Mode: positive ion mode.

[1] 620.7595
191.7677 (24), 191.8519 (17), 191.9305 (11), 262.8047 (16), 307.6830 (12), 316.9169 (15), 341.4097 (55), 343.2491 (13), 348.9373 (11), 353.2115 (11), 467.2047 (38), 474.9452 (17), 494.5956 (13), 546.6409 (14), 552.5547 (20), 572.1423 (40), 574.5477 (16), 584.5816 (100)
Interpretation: Reads as inorganic or metal-containing ion. tR 56 s.

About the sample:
Species: Homo sapiens
MS platform: LTQ Orbitrap
Study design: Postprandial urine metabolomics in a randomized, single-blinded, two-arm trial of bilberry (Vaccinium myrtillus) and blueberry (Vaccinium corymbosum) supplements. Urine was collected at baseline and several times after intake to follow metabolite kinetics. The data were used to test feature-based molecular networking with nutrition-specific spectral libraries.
Treatment: blueberry (Vaccinium corymbosum) supplement
Material: urine
Time: 240 min
Method: positive ionization, DDA, LTQ Orbitrap
Study: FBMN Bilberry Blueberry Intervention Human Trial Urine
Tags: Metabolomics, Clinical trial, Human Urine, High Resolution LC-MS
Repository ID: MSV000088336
